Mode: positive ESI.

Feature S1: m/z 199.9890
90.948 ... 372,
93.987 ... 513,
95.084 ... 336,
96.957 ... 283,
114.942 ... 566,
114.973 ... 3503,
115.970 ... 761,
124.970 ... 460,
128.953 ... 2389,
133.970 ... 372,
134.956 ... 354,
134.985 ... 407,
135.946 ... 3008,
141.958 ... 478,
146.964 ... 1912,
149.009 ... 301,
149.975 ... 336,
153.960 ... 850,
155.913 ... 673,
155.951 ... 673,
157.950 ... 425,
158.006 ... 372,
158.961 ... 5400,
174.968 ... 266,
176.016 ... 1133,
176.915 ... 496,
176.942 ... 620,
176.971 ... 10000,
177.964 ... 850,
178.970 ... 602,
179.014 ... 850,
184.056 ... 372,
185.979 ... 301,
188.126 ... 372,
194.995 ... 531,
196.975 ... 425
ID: Reads as inorganic or metal-containing ion. A better scan would help confirm this. Confidence 0.78. tR 14.2 min.

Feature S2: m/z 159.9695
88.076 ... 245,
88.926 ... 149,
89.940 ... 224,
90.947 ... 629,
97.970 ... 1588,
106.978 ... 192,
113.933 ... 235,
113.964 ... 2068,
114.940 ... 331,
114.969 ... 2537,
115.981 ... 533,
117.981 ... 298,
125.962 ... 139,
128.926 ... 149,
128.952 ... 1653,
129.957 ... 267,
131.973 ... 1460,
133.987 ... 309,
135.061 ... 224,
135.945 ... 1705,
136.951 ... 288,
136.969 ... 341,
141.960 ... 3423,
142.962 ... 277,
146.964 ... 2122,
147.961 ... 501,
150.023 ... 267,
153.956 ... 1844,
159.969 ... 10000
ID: Reads as inorganic or metal-containing ion. Confidence 0.80. tR 14.3 min.

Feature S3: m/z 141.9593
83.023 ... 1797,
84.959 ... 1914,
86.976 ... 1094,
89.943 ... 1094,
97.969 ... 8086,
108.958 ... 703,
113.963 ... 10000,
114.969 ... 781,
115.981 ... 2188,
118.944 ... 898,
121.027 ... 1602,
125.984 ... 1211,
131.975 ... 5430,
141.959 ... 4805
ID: Reads as inorganic or metal-containing ion. Confidence 0.80. tR 14.7 min.

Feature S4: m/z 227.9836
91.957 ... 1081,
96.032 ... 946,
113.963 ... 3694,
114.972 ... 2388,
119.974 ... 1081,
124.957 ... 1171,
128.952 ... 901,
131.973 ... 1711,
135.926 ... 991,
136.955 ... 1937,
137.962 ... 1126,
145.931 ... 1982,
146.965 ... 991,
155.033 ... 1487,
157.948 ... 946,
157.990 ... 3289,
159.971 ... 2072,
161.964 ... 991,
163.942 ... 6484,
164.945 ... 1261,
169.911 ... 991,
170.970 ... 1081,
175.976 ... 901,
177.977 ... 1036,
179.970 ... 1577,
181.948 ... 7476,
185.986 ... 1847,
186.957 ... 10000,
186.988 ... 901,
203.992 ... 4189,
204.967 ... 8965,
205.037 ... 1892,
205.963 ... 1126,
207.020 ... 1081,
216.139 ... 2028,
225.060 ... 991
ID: Reads as inorganic or metal-containing ion. A better scan would help confirm this. Confidence 0.78. tR 14.3 min.

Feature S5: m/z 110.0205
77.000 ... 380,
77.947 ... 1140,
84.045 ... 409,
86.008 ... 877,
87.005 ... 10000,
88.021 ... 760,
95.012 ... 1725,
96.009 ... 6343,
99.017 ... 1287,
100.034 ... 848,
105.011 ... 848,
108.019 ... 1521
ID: Reads as magnesium adduct ion (MgC2H7O2Na+). A better scan would help confirm this. Confidence 0.76. tR 14.5 min.

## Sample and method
Sample origin: Mus musculus
Acquired on: Bruker impact HD (Q-TOF)
Sample metadata: material: placenta; time: embryonic day 17.5
Dataset: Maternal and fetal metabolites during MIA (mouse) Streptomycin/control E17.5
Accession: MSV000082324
